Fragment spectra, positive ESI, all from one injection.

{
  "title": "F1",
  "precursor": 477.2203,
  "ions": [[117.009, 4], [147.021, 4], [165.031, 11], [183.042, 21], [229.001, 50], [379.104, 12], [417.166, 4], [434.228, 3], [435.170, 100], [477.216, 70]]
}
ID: Best ion formula, uncertain: C22H39O7P2+. Class: Benzene and substituted derivatives. RT 109 s.
Annotated peaks: m/z 165.031 C5H10O4P+; m/z 229.001 C5H11O6P2+; m/z 379.104 C15H25O7P2+ (C7H14 lost); m/z 435.170 C19H33O7P2+ (C3H6 lost); m/z 477.216 C22H39O7P2+ (precursor)

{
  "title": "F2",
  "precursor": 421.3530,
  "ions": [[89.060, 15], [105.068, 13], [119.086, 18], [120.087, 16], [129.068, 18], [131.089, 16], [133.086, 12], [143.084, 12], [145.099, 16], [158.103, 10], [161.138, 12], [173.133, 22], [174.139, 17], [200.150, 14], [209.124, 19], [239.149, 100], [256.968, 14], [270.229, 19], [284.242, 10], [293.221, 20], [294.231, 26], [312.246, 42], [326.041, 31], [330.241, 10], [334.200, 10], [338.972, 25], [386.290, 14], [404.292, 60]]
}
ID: Best ion formula, uncertain: C23H49O6+. A better scan would help confirm this. RT 127 s.

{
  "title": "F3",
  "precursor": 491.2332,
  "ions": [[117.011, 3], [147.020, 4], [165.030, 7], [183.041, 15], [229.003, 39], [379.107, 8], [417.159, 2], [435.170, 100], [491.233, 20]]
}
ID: Best ion formula, uncertain: C23H41O7P2+. Class: Benzene and substituted derivatives. RT 120 s.
Annotated peaks: m/z 165.030 C5H10O4P+; m/z 229.003 C5H11O6P2+; m/z 379.107 C15H25O7P2+ (C8H16 lost); m/z 435.170 C19H33O7P2+ (C4H8 lost); m/z 491.233 C23H41O7P2+ (precursor)

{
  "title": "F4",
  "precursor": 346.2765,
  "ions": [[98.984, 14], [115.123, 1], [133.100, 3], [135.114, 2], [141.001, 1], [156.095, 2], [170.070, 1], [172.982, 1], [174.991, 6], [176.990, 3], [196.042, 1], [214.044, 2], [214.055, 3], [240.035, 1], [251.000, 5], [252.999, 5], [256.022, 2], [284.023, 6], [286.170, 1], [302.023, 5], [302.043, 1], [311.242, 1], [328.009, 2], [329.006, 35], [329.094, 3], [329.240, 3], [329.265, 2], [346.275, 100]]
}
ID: Best ion formula, uncertain: C22H36NO2+. A better scan would help confirm this. RT 104 s.

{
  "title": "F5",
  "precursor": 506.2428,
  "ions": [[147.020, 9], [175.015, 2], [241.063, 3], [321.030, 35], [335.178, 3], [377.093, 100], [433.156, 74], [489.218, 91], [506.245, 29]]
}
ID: Ion C23H42NO7P2+, likely [M+NH4]+ of C23H38O7P2; structure open. RT 125 s.
Possible structures for C23H38O7P2 [M+NH4]+ (probability): CC(C)(C)c1cc(C(C)(C)C)c(OP2OCC3(CO2)COP(=O)(O)OC3)c(C(C)(C)C)c1 (in silico) (0.18); other (0.82)
Annotated peaks: m/z 147.020 C5H8O3P+; m/z 321.030 C11H15O7P2+ (C12H27N lost); m/z 377.093 C15H23O7P2+ (C8H19N lost); m/z 433.156 C19H31O7P2+ (C4H11N lost); m/z 489.218 C23H39O7P2+ (NH3 lost); m/z 506.245 C23H42NO7P2+ (precursor)

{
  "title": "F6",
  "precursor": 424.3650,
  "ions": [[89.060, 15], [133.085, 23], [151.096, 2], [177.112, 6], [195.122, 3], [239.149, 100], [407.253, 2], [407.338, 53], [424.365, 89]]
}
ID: Likely Laureth-5, CCCCCCCCCCCCOCCOCCOCCOCCOCCO or a close isomer (C22H46O6, [M+NH4]+). Class: Organooxygen compounds. RT 109 s.
Possible structures for C22H46O6 [M+NH4]+ (probability): Laureth-5, CCCCCCCCCCCCOCCOCCOCCOCCOCCO (0.78); CCCCCCCCCCC(C)OCCOCCOCCOCCOCCO (0.04); other (0.18)
Annotated peaks: m/z 239.149 C10H23O6+ (C12H27N lost); m/z 407.338 C22H47O6+ (NH3 lost); m/z 424.365 C22H50NO6+ (precursor)

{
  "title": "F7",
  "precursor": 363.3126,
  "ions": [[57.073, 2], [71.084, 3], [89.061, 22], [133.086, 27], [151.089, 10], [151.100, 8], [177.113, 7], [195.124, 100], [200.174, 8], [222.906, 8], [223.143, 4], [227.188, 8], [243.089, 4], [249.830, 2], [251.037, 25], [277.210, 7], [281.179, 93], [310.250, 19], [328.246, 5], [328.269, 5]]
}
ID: Fragments with one fitting formula: 133.086 C6H13O3+, 89.061 C4H9O2+. Possible markers: 133.086 (polyethylene glycol unit), 89.061 (polyethylene glycol unit). RT 109 s.

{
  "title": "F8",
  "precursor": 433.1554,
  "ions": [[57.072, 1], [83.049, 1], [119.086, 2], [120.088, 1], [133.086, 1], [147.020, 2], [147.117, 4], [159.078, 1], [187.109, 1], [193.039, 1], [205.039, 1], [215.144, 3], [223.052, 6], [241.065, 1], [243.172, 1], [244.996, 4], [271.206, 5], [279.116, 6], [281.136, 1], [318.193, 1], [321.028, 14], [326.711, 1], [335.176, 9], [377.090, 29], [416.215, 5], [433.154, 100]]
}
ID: Mass differences fit C4H8 to 377.090, H3PO4 to 335.176. Fragments with one fitting formula: 147.117 C11H15+, 119.086 C9H11+. RT 127 s.

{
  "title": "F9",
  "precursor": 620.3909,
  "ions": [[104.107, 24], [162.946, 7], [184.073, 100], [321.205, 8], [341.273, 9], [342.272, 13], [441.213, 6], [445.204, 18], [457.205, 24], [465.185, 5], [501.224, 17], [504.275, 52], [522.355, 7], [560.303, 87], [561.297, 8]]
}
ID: Best ion formula, uncertain: C31H59NO9P+. A better scan would help confirm this. RT 113 s.

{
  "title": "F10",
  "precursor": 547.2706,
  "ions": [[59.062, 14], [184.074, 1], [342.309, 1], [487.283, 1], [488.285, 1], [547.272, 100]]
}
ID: Best ion formula, uncertain: C25H45N2O7P2+. Another ion of the same compound would help confirm this. RT 125 s.

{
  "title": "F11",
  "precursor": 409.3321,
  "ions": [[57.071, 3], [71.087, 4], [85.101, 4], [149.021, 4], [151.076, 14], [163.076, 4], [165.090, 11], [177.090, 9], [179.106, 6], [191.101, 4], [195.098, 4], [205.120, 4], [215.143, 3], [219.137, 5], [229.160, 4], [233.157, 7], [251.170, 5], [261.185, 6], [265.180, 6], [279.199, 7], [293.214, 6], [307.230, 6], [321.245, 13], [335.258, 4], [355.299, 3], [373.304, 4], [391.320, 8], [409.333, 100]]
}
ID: Best ion formula, uncertain: C25H45O4+. A better scan would help confirm this. RT 121 s.

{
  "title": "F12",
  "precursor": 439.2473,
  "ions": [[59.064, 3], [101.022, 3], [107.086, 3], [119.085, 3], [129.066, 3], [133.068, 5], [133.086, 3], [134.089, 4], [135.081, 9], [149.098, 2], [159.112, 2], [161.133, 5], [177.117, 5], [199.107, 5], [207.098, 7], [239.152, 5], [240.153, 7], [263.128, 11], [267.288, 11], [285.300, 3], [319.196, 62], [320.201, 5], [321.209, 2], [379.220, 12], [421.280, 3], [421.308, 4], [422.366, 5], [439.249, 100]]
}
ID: Fragments with one fitting formula: 161.133 C12H17+, 135.081 C9H11O+. RT 119 s.

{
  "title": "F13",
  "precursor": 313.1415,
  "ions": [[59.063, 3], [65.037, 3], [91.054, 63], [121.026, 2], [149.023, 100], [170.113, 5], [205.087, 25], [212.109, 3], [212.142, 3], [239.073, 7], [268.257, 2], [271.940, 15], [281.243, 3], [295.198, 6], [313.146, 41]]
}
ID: Fragments with one fitting formula: 91.054 C7H7+. Possible markers: 91.054 (benzyl or tropylium). Formula candidates: C14H21N2O6+, score 0.16. RT 124 s.

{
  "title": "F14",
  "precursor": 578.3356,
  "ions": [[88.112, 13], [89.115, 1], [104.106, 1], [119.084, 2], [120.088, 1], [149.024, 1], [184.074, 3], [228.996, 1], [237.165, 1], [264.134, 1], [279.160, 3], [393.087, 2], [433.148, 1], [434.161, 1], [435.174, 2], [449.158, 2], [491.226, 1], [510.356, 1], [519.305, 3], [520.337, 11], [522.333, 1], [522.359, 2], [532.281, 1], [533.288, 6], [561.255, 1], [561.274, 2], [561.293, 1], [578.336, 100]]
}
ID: Fragments with one fitting formula: 104.106 C5H14NO+, 88.112 C5H14N+. RT 122 s.

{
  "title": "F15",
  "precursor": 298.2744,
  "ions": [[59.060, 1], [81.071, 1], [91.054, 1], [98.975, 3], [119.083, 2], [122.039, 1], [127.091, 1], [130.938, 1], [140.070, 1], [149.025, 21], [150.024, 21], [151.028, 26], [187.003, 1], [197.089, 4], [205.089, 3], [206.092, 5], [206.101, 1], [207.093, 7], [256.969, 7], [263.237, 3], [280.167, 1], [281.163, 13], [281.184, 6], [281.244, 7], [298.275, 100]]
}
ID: Composition C18H36NO2+; not identified further. A better scan would help confirm this. RT 119 s.

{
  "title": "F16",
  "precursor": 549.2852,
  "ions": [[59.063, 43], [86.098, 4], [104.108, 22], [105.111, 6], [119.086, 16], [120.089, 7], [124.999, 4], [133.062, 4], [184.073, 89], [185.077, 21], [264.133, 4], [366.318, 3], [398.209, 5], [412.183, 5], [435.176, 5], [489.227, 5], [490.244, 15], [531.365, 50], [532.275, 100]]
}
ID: Fragments with one fitting formula: 119.086 C9H11+, 104.108 C5H14NO+. Possible markers: 104.108 (choline). RT 121 s.

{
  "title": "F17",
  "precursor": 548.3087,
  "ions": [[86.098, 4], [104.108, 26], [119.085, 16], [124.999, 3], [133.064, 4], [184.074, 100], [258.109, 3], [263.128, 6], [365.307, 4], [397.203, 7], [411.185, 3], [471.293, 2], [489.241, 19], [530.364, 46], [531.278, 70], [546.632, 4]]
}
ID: Mass differences fit NH3 to 531.278. Fragments with one fitting formula: 119.085 C9H11+, 104.108 C5H14NO+. Possible markers: 104.108 (choline). RT 120 s.

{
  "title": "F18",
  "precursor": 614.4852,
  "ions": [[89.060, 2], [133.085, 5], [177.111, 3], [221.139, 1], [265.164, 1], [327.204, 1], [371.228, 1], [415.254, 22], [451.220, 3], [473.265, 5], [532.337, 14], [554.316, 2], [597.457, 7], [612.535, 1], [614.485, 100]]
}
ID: Ion C31H68NO10+, likely [M+NH4]+ of C31H64O10; structure open. RT 123 s.
Possible structures for C31H64O10 [M+NH4]+ (probability): CCCCCCCCCCCCCOCCOCCOCCOCCOCCOCCOCCOCCOCCO (0.17); CC(C)CCCCCCCCCCOCCOCCOCCOCCOCCOCCOCCOCCOCCO (0.07); CCCCCCCCCCCC(C)OCCOCCOCCOCCOCCOCCOCCOCCOCCO (in silico) (0.06); other (0.70)
Annotated peaks: m/z 89.060 C4H9O2+; m/z 133.085 C6H13O3+; m/z 177.111 C8H17O4+; m/z 221.139 C10H21O5+; m/z 371.228 C16H35O9+; m/z 415.254 C18H39O10+ (C13H29N lost); m/z 597.457 C31H65O10+ (NH3 lost); m/z 614.485 C31H68NO10+ (precursor)

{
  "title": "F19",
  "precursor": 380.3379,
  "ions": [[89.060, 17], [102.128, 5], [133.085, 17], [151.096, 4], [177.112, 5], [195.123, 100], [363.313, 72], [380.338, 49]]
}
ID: Likely 3,6,9,12-Tetraoxatetracosan-1-ol, CCCCCCCCCCCCOCCOCCOCCOCCO or a close isomer (C20H42O5, [M+NH4]+). Class: Organooxygen compounds. RT 109 s.
Possible structures for C20H42O5 [M+NH4]+ (probability): 3,6,9,12-Tetraoxatetracosan-1-ol, CCCCCCCCCCCCOCCOCCOCCOCCO (0.79); 2-[2-[2-[2-(3-methylundecoxy)ethoxy]ethoxy]ethoxy]ethanol, CCCCCCCCC(C)CCOCCOCCOCCOCCO (0.04); other (0.17)
Annotated peaks: m/z 151.096 C6H15O4+; m/z 195.123 C8H19O5+ (C12H27N lost); m/z 363.313 C20H43O5+ (NH3 lost); m/z 380.338 C20H46NO5+ (precursor)

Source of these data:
Species: Mus musculus
This injection: strain: C57BL/6; time: 24 weeks of age; treatment: high-fat diet, diet reversed to control; material: plasma
Dataset: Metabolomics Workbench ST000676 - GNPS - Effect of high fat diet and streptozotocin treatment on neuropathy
